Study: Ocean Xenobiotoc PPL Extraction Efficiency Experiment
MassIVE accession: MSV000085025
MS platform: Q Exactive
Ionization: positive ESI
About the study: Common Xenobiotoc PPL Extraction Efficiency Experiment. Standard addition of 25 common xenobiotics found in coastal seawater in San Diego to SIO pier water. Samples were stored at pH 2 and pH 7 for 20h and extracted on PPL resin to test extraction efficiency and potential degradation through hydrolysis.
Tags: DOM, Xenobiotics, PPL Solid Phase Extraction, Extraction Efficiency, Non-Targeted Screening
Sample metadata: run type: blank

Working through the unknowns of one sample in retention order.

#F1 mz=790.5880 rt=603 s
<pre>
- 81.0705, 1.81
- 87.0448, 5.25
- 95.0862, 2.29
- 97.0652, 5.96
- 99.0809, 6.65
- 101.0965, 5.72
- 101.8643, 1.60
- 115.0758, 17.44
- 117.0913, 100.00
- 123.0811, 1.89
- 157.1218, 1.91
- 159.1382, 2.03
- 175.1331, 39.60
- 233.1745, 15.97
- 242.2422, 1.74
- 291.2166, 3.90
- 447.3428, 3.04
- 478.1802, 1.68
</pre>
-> Likely CC(O)COC(C)COC(C)COC(C)COC(C)COC(C)COC(C)COC(C)COC(C)COC(C)COC(C)COC(C)COC(C)CO (C39H80O14, [M+NH4]+).
Chance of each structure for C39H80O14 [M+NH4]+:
  CC(O)COC(C)COC(C)COC(C)COC(C)COC(C)COC(C)COC(C)COC(C)COC(C)COC(C)COC(C)COC(C)CO: 76%
  something else: 24%
Annotated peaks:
  m/z 87.0448 C4H7O2+
  m/z 97.0652 C6H9O+
  m/z 99.0809 C6H11O+
  m/z 101.0965 C6H13O+
  m/z 115.0758 C6H11O2+
  m/z 117.0913 C6H13O2+
  m/z 175.1331 C9H19O3+
  m/z 233.1745 C12H25O4+

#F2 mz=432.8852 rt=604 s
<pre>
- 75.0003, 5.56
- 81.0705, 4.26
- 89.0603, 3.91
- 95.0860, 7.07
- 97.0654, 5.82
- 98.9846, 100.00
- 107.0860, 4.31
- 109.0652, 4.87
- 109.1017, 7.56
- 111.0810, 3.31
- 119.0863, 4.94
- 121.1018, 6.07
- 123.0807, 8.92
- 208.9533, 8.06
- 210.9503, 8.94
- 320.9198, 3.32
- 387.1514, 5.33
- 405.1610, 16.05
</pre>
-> Small ions: 121.1018 C9H13+, 109.1017 C8H13+, 97.0654 C6H9O+, 95.0860 C7H11+. No formula scored well. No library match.

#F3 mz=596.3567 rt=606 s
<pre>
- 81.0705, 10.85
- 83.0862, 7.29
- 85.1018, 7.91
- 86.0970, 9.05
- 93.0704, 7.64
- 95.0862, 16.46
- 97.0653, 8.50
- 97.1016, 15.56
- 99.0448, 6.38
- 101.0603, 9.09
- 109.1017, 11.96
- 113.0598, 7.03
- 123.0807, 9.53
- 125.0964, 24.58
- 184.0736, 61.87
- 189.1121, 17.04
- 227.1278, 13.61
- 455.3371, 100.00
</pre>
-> Small ions: 125.0964 C8H13O+, 113.0598 C6H9O2+, 109.1017 C8H13+, 101.0603 C5H9O2+, 99.0448 C5H7O2+, 97.1016 C7H13+, 97.0653 C6H9O+, 95.0862 C7H11+, 93.0704 C7H9+, 86.0970 C5H12N+, 85.1018 C6H13+, 83.0862 C6H11+, 81.0705 C6H9+. Tentative formulas, best first: C35H50NO7+ 0.22. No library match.
